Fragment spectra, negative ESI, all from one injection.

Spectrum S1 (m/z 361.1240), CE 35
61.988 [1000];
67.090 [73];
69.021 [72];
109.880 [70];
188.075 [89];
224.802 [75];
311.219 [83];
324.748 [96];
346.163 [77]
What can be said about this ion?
Ranked ion formulas (unconfirmed): C18H21N2O4S- (score 0.21, explains 48%). Observed at 6.0 min.

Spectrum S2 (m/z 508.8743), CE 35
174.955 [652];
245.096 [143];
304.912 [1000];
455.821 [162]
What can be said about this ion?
Reads as inorganic or metal-containing ion. (p = 0.65) The spectrum may be mixed. Observed at 6.0 min.

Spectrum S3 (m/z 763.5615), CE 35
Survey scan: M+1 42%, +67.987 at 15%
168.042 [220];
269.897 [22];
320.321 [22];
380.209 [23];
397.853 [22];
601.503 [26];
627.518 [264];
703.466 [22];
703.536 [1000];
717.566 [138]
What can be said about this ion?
Likely the lipid SM 34:1;O3 (C39H79N2O7P, [M+HCOO]-). A better scan would help confirm this. (p = 0.72). Observed at 6.0 min.
Peak formulas, by exact mass: 168.042: C4H11NO4P-; 703.536: C38H76N2O7P- loss of C2H4O2

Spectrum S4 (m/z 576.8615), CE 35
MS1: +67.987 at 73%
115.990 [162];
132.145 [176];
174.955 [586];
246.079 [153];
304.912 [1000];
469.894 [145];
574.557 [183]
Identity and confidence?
Reads as inorganic or metal-containing ion. (p = 0.65). Observed at 6.1 min.

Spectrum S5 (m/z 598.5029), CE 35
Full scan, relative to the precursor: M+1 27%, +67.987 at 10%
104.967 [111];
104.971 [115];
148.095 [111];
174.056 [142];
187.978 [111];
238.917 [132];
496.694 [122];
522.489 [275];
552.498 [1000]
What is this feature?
Ion formula probably C35H68NO6-. (p = 0.69). Observed at 6.1 min.
Peak formulas, by exact mass: 174.056: C10H8NO2-; 522.489: C33H64NO3- loss of C2H4O3; 552.498: C34H66NO4- loss of CH2O2

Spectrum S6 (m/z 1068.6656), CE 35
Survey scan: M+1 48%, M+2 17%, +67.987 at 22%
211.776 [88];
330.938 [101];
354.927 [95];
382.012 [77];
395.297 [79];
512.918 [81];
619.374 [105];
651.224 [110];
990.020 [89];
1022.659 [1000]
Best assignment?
Ion formula probably C53H98NO20-. A better scan would help confirm this. (p = 0.73). Observed at 6.1 min.
Peak formulas, by exact mass: 354.927: C4H3O19-; 1022.659: C52H96NO18- loss of CH2O2

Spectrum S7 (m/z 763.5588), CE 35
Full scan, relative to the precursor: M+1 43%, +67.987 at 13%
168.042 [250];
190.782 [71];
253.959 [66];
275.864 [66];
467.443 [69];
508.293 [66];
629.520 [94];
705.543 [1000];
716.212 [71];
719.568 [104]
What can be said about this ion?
A weak lead: SM 34:1;O3, C39H79N2O7P, [M+HCOO]-. (p = 0.64). Observed at 6.1 min.
Peak formulas, by exact mass: 168.042: C4H11NO4P-; 467.443: C30H59O3-; 705.543: C39H78O8P- loss of CH2N2O; 719.568: C39H80N2O7P- loss of CO2

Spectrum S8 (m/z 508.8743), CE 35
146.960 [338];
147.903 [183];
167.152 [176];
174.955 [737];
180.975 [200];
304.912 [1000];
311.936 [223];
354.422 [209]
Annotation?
Reads as inorganic or metal-containing ion. (p = 0.80) The spectrum may be mixed. Observed at 6.1 min.

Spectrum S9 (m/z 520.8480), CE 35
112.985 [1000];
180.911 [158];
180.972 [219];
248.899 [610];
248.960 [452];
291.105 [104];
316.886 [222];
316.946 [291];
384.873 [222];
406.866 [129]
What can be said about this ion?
Reads as inorganic or metal-containing ion. (p = 0.80) The spectrum may be mixed. Observed at 6.1 min.

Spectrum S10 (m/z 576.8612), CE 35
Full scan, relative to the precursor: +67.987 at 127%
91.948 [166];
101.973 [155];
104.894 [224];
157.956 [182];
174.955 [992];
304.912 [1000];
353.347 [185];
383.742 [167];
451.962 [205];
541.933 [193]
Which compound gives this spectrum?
Reads as inorganic or metal-containing ion. (p = 0.65). Observed at 6.1 min.

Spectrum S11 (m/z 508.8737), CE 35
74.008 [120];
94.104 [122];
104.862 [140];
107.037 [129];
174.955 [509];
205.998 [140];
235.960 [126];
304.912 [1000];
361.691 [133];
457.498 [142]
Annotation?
Reads as inorganic or metal-containing ion. (p = 0.65) The spectrum may be mixed. Observed at 6.1 min.

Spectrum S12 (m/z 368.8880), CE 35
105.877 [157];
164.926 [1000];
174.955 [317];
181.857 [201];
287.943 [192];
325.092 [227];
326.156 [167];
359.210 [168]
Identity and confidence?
Reads as inorganic or metal-containing ion. (p = 0.65) The spectrum may be mixed. Observed at 6.2 min.

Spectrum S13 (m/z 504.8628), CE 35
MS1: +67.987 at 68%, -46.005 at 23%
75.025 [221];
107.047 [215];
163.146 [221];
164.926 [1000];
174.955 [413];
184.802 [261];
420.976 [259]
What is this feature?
Reads as inorganic or metal-containing ion. (p = 0.65). Observed at 6.2 min.

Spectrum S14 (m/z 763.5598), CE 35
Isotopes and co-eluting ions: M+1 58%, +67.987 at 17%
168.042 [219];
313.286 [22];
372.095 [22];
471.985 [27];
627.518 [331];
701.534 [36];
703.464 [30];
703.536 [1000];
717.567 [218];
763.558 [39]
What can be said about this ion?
Likely the lipid SM 34:1;O3 (C39H79N2O7P, [M+HCOO]-). A better scan would help confirm this. (p = 0.72). Observed at 6.2 min.
Peak formulas, by exact mass: 168.042: C4H11NO4P-; 703.536: C38H76N2O7P- loss of C2H4O2; 763.558: C40H80N2O9P- precursor

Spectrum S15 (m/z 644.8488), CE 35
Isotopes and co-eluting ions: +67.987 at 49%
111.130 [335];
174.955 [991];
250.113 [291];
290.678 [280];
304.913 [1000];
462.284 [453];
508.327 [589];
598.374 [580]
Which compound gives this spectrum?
Reads as inorganic or metal-containing ion. A better scan would help confirm this. (p = 0.78). Observed at 6.2 min.

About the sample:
Organism or sample type: Homo sapiens
Instrument: Obitrap ID-X Tribrid
Study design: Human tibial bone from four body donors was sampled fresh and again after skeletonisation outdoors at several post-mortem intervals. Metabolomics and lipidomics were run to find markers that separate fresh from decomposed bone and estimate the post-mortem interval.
Material: tibial bone
Time: 2-10 days (fresh, pre-placement)
Clinical group: deceased body donor
Method: HILIC, negative ESI, metabolomics
Decomposition stage: Fresh
Project: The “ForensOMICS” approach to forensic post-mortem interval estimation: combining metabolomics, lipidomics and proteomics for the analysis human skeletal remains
